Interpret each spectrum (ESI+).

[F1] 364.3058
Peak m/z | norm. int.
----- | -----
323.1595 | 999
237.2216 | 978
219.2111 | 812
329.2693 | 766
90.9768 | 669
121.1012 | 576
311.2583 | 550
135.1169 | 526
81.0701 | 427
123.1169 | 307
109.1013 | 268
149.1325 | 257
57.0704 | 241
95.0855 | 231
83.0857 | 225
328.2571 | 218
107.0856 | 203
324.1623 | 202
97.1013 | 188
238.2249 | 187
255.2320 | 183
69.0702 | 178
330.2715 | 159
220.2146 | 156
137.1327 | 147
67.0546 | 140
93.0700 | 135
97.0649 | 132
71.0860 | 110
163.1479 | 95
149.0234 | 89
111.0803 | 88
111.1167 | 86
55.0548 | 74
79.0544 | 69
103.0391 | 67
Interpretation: Composition C19H42NO5+; not identified further. Class: Fatty Acyls. Observed at 295 s.
Assigned peaks: 55.0548 = C4H7+; 57.0704 = C4H9+; 67.0546 = C5H7+; 69.0702 = C5H9+; 71.0860 = C5H11+; 79.0544 = C6H7+; 81.0701 = C6H9+; 83.0857 = C6H11+; 93.0700 = C7H9+; 95.0855 = C7H11+; 97.0649 = C6H9O+; 97.1013 = C7H13+; 103.0391 = C4H7O3+; 107.0856 = C8H11+; 109.1013 = C8H13+; 111.0803 = C7H11O+; 111.1167 = C8H15+; 121.1012 = C9H13+; 123.1169 = C9H15+; 135.1169 = C10H15+; 137.1327 = C10H17+; 149.1325 = C11H17+; 163.1479 = C12H19+; 219.2111 = C16H27+ (loss of C3H15NO5); 237.2216 = C16H29O+ (loss of C3H13NO4); 255.2320 = C16H31O2+ (loss of C3H11NO3); 311.2583 = C19H35O3+ (loss of 2 H2O + NH3); 329.2693 = C19H37O4+ (loss of H2O + NH3)

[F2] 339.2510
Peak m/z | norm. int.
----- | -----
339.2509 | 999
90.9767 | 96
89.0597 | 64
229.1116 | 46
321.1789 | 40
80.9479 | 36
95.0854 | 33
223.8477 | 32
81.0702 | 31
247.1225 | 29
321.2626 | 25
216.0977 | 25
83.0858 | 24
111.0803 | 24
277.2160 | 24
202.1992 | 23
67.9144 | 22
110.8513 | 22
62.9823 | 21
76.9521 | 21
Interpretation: Composition C18H36NaO4+; not identified further. This ion alone may not settle the call. Observed at 296 s.

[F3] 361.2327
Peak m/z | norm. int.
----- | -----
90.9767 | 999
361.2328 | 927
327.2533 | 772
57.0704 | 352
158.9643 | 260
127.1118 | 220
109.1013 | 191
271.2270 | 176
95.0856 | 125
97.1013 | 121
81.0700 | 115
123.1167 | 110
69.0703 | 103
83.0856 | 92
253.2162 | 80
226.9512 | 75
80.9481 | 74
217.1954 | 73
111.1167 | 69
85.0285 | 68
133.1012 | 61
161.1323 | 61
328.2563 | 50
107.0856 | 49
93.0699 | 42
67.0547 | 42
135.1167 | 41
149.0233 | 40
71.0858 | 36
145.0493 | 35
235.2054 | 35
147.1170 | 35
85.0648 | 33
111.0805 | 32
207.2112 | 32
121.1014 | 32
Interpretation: By mass alone: 161.1323 C12H17+, 133.1012 C10H13+, 127.1118 C8H15O+, 123.1167 C9H15+, 111.1167 C8H15+, 109.1013 C8H13+, 97.1013 C7H13+, 95.0856 C7H11+, 85.0285 C4H5O2+, 83.0856 C6H11+, 81.0700 C6H9+, 69.0703 C5H9+. Observed at 296 s.

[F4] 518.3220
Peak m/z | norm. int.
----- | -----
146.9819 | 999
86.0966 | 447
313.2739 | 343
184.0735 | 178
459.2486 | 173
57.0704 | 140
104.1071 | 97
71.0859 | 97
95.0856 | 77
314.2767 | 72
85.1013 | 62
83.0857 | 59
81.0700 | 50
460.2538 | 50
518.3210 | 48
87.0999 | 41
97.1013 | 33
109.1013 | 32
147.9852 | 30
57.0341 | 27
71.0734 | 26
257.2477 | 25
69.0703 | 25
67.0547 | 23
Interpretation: Likely the lipid LPC 16:0 (C24H50NO7P, [M+Na]+). Observed at 298 s.
Assigned peaks: 57.0704 = C4H9+; 71.0859 = C5H11+; 81.0700 = C6H9+; 83.0857 = C6H11+; 85.1013 = C6H13+; 86.0966 = C5H12N+; 95.0856 = C7H11+; 104.1071 = C5H14NO+; 146.9819 = C2H5NaO4P+; 313.2739 = C19H37O3+; 459.2486 = C21H41NaO7P+ (loss of C3H9N); 518.3210 = C24H50NNaO7P+ (precursor)

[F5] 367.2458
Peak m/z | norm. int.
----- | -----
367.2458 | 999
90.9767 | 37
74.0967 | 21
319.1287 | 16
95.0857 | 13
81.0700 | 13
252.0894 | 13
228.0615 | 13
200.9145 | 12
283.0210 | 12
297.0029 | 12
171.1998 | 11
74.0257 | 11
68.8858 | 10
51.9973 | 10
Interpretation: Composition C19H36NaO5+; not identified further. This ion alone may not settle the call. Observed at 298 s.

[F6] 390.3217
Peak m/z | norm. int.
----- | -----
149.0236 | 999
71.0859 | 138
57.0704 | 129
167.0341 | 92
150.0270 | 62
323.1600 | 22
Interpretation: Likely formula C21H40O5 ([M+NH4]+, ion C21H44NO5+). Observed at 299 s.

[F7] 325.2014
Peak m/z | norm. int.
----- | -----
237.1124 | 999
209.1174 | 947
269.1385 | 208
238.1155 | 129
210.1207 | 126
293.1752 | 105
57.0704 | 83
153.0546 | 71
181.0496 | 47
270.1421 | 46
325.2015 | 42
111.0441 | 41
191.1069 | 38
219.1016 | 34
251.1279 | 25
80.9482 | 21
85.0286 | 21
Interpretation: Likely formula C18H28O5 ([M+H]+, ion C18H29O5+). Observed at 300 s.
Assigned peaks: 57.0704 = C4H9+; 111.0441 = C6H7O2+; 153.0546 = C8H9O3+ (loss of C10H20O2); 181.0496 = C9H9O4+ (loss of C9H20O); 209.1174 = C12H17O3+ (loss of C6H12O2); 237.1124 = C13H17O4+ (loss of C5H12O); 269.1385 = C14H21O5+ (loss of C4H8); 293.1752 = C17H25O4+ (loss of CH4O); 325.2015 = C18H29O5+ (precursor)

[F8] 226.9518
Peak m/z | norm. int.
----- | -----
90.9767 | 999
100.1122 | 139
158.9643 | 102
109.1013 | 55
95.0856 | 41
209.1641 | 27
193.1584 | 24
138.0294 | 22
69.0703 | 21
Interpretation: Probably not a sample metabolite as such: salt cluster ion, C3H3O6Na4+. Observed at 301 s.

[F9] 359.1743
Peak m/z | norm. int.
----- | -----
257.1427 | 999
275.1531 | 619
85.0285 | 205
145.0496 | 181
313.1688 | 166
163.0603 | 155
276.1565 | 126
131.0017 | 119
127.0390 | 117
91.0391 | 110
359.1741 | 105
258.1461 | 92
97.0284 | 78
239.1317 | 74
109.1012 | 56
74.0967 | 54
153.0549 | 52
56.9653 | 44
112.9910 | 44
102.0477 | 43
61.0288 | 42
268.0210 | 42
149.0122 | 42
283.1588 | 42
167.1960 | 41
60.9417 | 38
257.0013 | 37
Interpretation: Mass differences fit CH2O2 to 313.1688. By mass alone: 153.0549 C8H9O3+, 145.0496 C6H9O4+, 127.0390 C6H7O3+, 109.1012 C8H13+, 97.0284 C5H5O2+, 91.0391 C3H7O3+, 85.0285 C4H5O2+, 74.0967 C4H12N+. Observed at 303 s.

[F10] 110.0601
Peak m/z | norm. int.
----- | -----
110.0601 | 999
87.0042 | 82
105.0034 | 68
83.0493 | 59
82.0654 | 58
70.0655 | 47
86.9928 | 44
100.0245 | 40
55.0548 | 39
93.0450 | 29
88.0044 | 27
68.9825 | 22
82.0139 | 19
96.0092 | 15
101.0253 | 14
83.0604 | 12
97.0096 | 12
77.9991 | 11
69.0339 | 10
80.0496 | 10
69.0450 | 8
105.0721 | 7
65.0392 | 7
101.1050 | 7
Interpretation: Tentative composition C6H8NO+. A better scan would help confirm this. Observed at 305 s.

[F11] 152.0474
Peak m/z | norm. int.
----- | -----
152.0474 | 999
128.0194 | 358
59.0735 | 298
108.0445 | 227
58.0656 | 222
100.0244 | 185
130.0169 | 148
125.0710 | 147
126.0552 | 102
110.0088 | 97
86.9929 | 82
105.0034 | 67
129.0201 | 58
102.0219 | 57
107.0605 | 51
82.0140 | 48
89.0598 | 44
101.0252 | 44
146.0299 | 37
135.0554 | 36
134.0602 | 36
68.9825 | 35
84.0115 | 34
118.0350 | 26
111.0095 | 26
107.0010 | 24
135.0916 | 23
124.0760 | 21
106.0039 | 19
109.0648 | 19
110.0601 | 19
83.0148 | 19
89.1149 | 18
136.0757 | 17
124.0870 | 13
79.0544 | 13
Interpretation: Composition C6H11KNO+; not identified further. This ion alone may not settle the call. Observed at 306 s.

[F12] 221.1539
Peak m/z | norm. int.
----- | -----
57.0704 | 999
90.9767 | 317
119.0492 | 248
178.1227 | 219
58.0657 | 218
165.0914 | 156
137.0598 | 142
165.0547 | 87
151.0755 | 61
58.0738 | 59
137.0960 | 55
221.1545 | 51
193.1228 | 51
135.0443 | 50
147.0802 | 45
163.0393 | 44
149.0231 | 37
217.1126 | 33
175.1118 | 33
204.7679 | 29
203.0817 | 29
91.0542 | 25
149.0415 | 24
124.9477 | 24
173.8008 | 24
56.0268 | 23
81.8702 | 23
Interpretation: Likely 2,6-Di-tert-butyl-1,4-benzoquinone, CC(C)(C)C1=CC(=O)C=C(C(C)(C)C)C1=O (C14H20O2, [M+H]+). Observed at 306 s.
Assigned peaks: 57.0704 = C4H9+ (piece *C(C)(C)C); 119.0492 = C8H7O+ (loss of C6H14O); 135.0443 = C8H7O2+ (loss of C6H14); 137.0598 = C8H9O2+ (loss of C6H12); 137.0960 = C9H13O+ (loss of C5H8O); 147.0802 = C10H11O+ (loss of C4H10O); 151.0755 = C9H11O2+ (loss of C5H10); 165.0914 = C10H13O2+ (piece *C1=CC(=O)C=C(C(C)(C)C)C1=O); 193.1228 = C12H17O2+ (loss of C2H4); 221.1545 = C14H21O2+ (precursor)
Structure candidates for C14H20O2 [M+H]+, most likely first: 2,6-Di-tert-butyl-1,4-benzoquinone, CC(C)(C)C1=CC(=O)C=C(C(C)(C)C)C1=O (0.82); CC(C)(C)C1=CC(=O)C(C(C)(C)C)=CC1=O (0.07); something else (0.11)

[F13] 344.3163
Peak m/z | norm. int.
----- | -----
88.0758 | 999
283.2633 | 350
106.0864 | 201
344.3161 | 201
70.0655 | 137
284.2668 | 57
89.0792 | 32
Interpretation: [M+H]+ of C20H41NO3; a weak lead is N,N-bis(2-hydroxyethyl)hexadecanamide, CCCCCCCCCCCCCCCC(=O)N(CCO)CCO or something close to it. Class: Fatty Acyls. Observed at 308 s.
Assigned peaks: 70.0655 = C4H8N+; 88.0758 = C4H10NO+; 106.0864 = C4H12NO2+; 283.2633 = C18H35O2+ (loss of C2H7NO); 344.3161 = C20H42NO3+ (precursor)
Structure candidates for C20H41NO3 [M+H]+, most likely first: N,N-bis(2-hydroxyethyl)hexadecanamide, CCCCCCCCCCCCCCCC(=O)N(CCO)CCO (0.66); 2-(2-hydroxyethylamino)ethyl hexadecanoate, CCCCCCCCCCCCCCCC(=O)OCCNCCO (in silico) (0.04); something else (0.30)

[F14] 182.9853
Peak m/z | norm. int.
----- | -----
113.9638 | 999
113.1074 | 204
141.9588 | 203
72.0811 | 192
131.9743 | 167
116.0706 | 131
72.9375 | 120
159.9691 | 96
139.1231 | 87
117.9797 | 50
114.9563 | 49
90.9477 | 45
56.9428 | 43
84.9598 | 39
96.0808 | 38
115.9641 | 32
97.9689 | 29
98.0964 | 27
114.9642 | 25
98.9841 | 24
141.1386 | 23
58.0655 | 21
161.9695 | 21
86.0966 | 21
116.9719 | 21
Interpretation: Likely inorganic or metal-containing ion. Observed at 308 s.

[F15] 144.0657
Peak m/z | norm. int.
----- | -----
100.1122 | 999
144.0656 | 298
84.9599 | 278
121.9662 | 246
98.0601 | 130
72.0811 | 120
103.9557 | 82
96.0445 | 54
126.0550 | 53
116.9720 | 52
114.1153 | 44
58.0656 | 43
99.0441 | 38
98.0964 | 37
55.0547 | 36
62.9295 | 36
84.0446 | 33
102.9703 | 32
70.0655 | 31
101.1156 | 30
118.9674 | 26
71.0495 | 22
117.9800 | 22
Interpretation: Composition C6H10NO3+; not identified further. This ion alone may not settle the call. Much of the strong signal is not assigned to this ion. Observed at 308 s.

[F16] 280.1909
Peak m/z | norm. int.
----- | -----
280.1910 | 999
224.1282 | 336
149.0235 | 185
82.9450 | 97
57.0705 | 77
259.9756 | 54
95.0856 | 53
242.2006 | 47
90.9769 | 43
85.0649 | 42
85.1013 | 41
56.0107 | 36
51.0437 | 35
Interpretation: Likely formula C16H25NO3 ([M+H]+, ion C16H26NO3+). Observed at 309 s.
Assigned peaks: 57.0705 = C4H9+; 85.0649 = C5H9O+ (loss of C11H17NO2); 85.1013 = C6H13+ (loss of C10H13NO3); 95.0856 = C7H11+ (loss of C9H15NO3); 149.0235 = C8H5O3+ (loss of C8H21N); 224.1282 = C12H18NO3+ (loss of C4H8); 280.1910 = C16H26NO3+ (precursor)
Structure candidates for C16H25NO3 [M+H]+, most likely first: (5-amino-2,4-ditert-butylphenyl) methyl carbonate, COC(=O)Oc1cc(N)c(C(C)(C)C)cc1C(C)(C)C (0.10); something else (0.90)

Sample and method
Organism or sample type: Homo sapiens
Mass spectrometer: Q Exactive
Material: human milk
